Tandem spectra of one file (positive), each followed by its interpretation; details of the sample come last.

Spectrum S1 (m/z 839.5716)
313.115:6.7 "C11H21O10+"; 355.130:7.2; 387.044:12.8; 426.324:7.2; 430.276:8.4; 431.089:5.7; 431.268:100.0; 432.129:7.0; 432.278:60.4; 433.145:11.7; 433.276:24.7; 434.137:13.5; 435.094:5.9; 435.208:6.9
What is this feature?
Best ion formula, uncertain: C48H80NaO10+. It comes off at 14.6 min.

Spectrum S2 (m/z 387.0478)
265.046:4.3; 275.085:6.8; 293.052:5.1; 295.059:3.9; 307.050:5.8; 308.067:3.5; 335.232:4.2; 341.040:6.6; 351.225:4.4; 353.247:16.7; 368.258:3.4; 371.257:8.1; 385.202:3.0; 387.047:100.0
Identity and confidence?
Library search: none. Formula: undetermined. Neutral losses: CH2O2 to 341.040. It comes off at 14.7 min.

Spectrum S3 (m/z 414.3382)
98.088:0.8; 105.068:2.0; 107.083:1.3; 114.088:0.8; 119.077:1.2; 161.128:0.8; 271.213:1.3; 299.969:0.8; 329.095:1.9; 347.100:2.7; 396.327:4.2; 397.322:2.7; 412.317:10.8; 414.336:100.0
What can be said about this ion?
C27H44NO2+; most likely C27H43NO2 as [M+H]+. No structure assigned. It comes off at 14.7 min.

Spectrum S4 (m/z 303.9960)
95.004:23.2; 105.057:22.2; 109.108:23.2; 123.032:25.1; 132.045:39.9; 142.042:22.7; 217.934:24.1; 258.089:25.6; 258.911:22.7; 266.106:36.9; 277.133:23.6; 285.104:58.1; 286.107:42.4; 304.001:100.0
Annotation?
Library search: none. Formula: undetermined. It comes off at 14.7 min.

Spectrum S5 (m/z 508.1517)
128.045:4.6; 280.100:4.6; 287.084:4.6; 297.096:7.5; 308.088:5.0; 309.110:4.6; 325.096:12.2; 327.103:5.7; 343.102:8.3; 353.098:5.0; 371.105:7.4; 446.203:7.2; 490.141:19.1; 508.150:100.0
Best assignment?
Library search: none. Formula candidates: C29H22N3O6+ (score 0.33, explains 90%); C26H23FN3O7+ (score 0.20, explains 94%). Neutral losses: H2O to 490.141. It comes off at 14.8 min.

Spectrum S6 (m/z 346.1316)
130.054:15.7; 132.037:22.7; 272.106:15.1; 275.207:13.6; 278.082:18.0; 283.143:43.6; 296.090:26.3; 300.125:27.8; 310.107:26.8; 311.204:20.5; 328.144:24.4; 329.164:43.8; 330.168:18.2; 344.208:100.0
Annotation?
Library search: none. Formula: undetermined. Neutral losses: 2 H2O to 310.107, CH2O2 to 300.125. It comes off at 14.8 min.

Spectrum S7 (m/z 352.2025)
130.063:35.5; 131.068:6.0; 284.140:100.0 "C16H18N3O2+ (C5H8 lost)"; 285.143:24.6; 296.140:33.7 "C17H18N3O2+ (C4H8 lost)"; 297.158:5.8 "C18H21N2O2+ (C3H5N lost)"; 333.084:18.4; 334.084:5.3; 352.203:5.9 "precursor"
Best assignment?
C21H26N3O2+; most likely C21H25N3O2 as [M+H]+. No structure assigned. It comes off at 14.9 min.

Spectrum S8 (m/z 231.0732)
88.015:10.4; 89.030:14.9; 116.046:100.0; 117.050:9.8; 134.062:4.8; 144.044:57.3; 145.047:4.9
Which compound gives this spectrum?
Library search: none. Formula candidates: C7H11N4O5+ (score 0.18, explains 73%). It comes off at 14.9 min.

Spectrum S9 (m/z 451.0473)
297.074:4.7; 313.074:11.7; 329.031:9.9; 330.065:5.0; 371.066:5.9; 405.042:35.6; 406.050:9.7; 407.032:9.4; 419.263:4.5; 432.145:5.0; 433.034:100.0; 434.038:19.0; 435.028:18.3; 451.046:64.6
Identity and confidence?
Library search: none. Formula candidates: C18H15N2O10S+ (score 0.15, explains 83%). Neutral losses: H2O to 433.034, CH2O2 to 405.042. It comes off at 14.9 min.

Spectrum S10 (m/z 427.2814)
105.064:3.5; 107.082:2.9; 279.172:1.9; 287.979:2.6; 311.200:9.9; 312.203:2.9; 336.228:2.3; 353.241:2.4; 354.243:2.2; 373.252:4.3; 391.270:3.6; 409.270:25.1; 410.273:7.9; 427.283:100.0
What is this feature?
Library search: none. Formula: undetermined. Neutral losses: H2O to 409.270. Small ions: 105.064 C3H9N2O2+. It comes off at 15.0 min.

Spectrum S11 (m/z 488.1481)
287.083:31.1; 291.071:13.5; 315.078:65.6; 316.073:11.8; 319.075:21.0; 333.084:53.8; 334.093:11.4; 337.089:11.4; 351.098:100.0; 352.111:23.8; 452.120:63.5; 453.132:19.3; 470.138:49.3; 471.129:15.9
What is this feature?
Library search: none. Formula candidates: C17H32NO11P2+ (score 0.17, explains 96%). Neutral losses: H2O to 470.138. It comes off at 15.0 min.

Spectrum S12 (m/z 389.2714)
105.066:12.5; 107.081:4.7; 119.082:7.0; 133.096:5.0; 271.168:11.0 "C18H23O2+"; 311.203:4.8 "C21H27O2+ (C3H10O2 lost)"; 317.225:14.3 "C24H29+ (H8O4 lost)"; 335.236:54.7 "C24H31O+ (3 H2O lost)"; 336.239:14.4; 353.247:100.0 "C24H33O2+ (2 H2O lost)"; 354.249:25.9; 371.258:41.2 "C24H35O3+ (H2O lost)"; 372.259:10.4; 389.270:15.9 "precursor"
Best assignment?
C24H37O4+; most likely C24H36O4 as [M+H]+. No structure assigned. Likely class: Steroids and steroid derivatives. It comes off at 15.0 min.

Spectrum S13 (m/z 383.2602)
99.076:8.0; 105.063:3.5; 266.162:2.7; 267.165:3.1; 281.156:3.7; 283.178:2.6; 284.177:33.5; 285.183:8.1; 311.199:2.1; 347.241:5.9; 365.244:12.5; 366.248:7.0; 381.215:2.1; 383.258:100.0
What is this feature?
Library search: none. Formula candidates: C25H35O3+ (score 0.48, explains 44%). It comes off at 15.1 min.

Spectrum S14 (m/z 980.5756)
560.349:4.8; 574.294:100.0 "C29H45NNaO9+"; 575.297:98.2; 576.303:35.9; 577.296:7.9
Best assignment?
Likely 001, RAD, COC1CC2CCC(C)C(O)(O2)C(=O)C(=O)N2CCCCC2C(=O)OC(C(C)CC2CCC(OCCO)C(OC)C2)CC(=O)C(C)C=C(C)C(O)C(OC)C(=O)C(C)CC(C)C=CC=CC=C1C or a close isomer (C53H83NO14, [M+Na]+). It comes off at 15.1 min.
Possible structures for C53H83NO14 [M+Na]+ (probability): 001, RAD, COC1CC2CCC(C)C(O)(O2)C(=O)C(=O)N2CCCCC2C(=O)OC(C(C)CC2CCC(OCCO)C(OC)C2)CC(=O)C(C)C=C(C)C(O)C(OC)C(=O)C(C)CC(C)C=CC=CC=C1C: 30%; other: 70%

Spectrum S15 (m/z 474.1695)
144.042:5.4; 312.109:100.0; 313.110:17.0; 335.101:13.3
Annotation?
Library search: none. Formula candidates: C24H29NO7P+ (score 0.08, explains 90%). It comes off at 15.2 min.

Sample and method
Listed for the study as a whole: Salinispora, Pseudomonas stutzeri, Pseudomonas plecoglossicida, Bacillus velezensis
Mass spectrometer: micrOTOF-Q II
Preparation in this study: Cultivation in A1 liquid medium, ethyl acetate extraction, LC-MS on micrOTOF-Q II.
Study design: Marine bacterial isolates were grown in A1 liquid medium and extracted with ethyl acetate for molecular networking. The runs cover different isolates plus a medium control.
Material: culture extract
Medium: A1 liquid medium
Extract: ethyl acetate
Title: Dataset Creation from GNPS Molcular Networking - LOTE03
Keywords: Marine, Bacteria
Accession: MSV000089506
